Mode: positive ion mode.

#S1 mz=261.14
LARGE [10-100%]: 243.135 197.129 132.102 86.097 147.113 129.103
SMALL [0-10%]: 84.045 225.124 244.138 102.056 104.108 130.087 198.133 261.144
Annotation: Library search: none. No confident formula. Low-mass fragments fit 147.113 C6H15N2O2+, 132.102 C6H14NO2+, 129.103 C6H13N2O+, 86.097 C5H12N+, 84.045 C4H6NO+. Possible markers: 86.097 (leucine or isoleucine immonium). Retention 11.4 min.

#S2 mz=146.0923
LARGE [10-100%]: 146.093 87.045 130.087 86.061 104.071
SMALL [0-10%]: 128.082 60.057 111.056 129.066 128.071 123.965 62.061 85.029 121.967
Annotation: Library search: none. No confident formula. Low-mass fragments fit 129.066 C5H9N2O2+, 128.082 C5H10N3O+, 104.071 C4H10NO2+, 87.045 C4H7O2+, 86.061 C4H8NO+, 85.029 C4H5O2+, 62.061 C2H8NO+. Retention 11.5 min.

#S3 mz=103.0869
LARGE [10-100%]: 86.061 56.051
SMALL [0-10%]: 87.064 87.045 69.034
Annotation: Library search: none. No confident formula. Low-mass fragments fit 86.061 C4H8NO+. Retention 11.5 min.

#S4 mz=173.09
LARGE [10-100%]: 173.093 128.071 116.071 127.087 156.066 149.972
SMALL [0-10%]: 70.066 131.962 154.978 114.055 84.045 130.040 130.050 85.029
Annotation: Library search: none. No confident formula. Retention 11.6 min.

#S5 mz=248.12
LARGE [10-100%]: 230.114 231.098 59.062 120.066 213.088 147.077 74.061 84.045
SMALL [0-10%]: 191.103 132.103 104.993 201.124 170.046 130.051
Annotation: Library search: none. No confident formula. Retention 11.6 min.

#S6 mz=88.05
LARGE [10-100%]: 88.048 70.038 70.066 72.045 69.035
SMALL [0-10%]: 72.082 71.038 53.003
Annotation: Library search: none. No confident formula. Retention 11.8 min.

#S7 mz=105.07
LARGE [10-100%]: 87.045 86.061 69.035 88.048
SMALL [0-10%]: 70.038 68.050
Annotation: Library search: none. No confident formula. Retention 11.8 min.

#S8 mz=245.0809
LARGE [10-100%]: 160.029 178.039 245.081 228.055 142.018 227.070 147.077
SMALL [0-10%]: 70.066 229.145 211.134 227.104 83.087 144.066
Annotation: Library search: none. No confident formula. Low-mass fragments fit 70.066 C4H8N+. Retention 11.9 min.

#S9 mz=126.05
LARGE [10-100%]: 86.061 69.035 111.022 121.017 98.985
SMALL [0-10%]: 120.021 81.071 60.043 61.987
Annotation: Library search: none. No confident formula. Low-mass fragments fit 81.071 C6H9+. Retention 11.9 min.

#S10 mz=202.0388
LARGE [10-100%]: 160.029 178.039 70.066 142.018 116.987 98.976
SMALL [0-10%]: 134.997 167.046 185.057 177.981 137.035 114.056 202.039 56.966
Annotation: Likely calcium adduct ion: CaC6H12NO4+. (p = 0.61). Retention 11.9 min.

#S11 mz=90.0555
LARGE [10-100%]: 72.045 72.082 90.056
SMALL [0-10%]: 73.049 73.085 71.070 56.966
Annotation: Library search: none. No confident formula. Low-mass fragments fit 72.045 C3H6NO+. Retention 11.9 min.

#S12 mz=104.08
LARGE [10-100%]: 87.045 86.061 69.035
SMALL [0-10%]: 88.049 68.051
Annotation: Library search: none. No confident formula. Retention 11.9 min.

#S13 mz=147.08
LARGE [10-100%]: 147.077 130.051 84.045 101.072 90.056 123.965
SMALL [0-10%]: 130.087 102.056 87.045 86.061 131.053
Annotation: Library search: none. No confident formula. Retention 12.0 min.

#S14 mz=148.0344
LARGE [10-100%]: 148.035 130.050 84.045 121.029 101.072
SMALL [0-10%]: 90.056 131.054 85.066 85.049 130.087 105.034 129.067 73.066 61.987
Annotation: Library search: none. No confident formula. Retention 12.0 min.

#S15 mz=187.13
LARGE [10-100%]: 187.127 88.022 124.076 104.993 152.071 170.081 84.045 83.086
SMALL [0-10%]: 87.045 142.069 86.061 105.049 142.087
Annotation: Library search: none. No confident formula. Retention 12.1 min.

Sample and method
Source: Avena barbata
Instrument: Q Exactive
Preparation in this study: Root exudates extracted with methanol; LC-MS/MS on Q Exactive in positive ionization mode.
Run details: extract: methanol; method: positive mode, MS/MS, Q Exactive; material: root exudate; setting: hydroponic culture; time: 9 weeks
Title: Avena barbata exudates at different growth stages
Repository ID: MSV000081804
